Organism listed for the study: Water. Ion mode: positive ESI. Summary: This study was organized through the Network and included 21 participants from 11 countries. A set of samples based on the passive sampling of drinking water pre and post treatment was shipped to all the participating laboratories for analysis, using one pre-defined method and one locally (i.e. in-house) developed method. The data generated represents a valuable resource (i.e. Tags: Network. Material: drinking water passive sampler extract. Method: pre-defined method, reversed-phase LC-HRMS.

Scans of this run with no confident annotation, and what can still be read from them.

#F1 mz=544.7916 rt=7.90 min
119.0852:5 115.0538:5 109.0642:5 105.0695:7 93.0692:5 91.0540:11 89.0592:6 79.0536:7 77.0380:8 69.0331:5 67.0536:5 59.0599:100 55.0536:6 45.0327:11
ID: Small ions: 119.0852 C9H11+, 105.0695 C8H9+, 91.0540 C7H7+. No formula scored well. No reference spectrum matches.

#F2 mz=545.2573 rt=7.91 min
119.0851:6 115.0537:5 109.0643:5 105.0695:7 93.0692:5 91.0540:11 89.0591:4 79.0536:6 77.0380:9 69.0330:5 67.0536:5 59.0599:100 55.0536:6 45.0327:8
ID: Small ions: 105.0695 C8H9+, 91.0540 C7H7+. No formula scored well. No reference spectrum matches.

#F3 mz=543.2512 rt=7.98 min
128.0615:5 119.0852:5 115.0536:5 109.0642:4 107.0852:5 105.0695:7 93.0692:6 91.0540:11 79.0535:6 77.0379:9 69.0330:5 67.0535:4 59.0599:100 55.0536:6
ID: Small ions: 119.0852 C9H11+, 105.0695 C8H9+, 91.0540 C7H7+. No formula scored well. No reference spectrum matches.

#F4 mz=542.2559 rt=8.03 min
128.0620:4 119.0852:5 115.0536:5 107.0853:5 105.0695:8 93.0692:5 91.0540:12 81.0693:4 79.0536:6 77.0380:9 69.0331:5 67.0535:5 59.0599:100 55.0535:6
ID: Small ions: 119.0852 C9H11+, 105.0695 C8H9+, 91.0540 C7H7+. No formula scored well. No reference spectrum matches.

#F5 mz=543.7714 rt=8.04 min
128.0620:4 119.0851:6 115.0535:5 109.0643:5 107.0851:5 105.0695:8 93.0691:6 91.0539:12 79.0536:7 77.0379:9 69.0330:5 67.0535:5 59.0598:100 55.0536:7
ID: Small ions: 107.0851 C8H11+, 91.0539 C7H7+. No formula scored well. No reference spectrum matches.

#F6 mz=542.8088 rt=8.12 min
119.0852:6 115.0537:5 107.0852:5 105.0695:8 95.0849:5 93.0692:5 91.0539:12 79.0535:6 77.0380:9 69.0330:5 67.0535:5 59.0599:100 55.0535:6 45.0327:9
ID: Small ions: 119.0852 C9H11+, 105.0695 C8H9+, 91.0539 C7H7+. No formula scored well. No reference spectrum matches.

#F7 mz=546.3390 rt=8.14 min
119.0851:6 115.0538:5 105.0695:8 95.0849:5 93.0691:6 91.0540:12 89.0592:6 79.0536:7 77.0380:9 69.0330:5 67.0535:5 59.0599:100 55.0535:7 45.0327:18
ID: Small ions: 105.0695 C8H9+, 91.0540 C7H7+. No formula scored well. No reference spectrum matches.

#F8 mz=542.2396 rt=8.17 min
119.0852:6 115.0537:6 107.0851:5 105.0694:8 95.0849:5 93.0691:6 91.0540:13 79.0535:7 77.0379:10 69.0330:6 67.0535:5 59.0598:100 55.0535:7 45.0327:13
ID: Small ions: 119.0852 C9H11+, 91.0540 C7H7+. No formula scored well. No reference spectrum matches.

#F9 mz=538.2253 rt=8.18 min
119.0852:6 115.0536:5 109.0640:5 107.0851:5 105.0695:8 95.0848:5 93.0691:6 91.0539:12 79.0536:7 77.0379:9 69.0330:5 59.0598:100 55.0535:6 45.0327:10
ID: Small ions: 119.0852 C9H11+, 107.0851 C8H11+, 91.0539 C7H7+. No formula scored well. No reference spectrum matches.

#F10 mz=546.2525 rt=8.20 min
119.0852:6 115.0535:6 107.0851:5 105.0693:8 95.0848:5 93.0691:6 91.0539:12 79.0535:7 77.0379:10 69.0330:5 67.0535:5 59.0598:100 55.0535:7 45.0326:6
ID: Small ions: 119.0852 C9H11+, 91.0539 C7H7+. No formula scored well. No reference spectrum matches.

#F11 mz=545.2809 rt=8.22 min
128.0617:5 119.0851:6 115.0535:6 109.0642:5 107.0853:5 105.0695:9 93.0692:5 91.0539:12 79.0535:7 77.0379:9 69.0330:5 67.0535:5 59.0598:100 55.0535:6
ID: Small ions: 107.0853 C8H11+, 105.0695 C8H9+, 91.0539 C7H7+. No formula scored well. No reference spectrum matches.

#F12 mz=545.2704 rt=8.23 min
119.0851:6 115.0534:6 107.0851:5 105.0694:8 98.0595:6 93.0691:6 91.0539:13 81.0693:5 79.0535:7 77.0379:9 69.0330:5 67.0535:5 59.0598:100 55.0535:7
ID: Small ions: 119.0851 C9H11+, 91.0539 C7H7+. No formula scored well. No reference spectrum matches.

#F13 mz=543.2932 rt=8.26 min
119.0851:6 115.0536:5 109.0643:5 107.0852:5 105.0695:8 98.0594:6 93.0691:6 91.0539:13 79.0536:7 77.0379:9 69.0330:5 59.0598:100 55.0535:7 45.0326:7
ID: Small ions: 119.0851 C9H11+, 107.0852 C8H11+, 105.0695 C8H9+, 91.0539 C7H7+. No formula scored well. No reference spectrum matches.

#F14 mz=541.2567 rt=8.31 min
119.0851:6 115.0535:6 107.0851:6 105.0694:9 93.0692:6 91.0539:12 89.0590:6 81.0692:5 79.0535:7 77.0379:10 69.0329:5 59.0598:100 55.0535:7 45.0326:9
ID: Small ions: 107.0851 C8H11+, 91.0539 C7H7+. No formula scored well. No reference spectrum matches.

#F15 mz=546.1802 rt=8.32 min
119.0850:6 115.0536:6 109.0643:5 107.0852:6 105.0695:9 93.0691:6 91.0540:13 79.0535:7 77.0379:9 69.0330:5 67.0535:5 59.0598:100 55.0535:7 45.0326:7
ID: Small ions: 107.0852 C8H11+, 105.0695 C8H9+, 91.0540 C7H7+. No formula scored well. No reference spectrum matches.
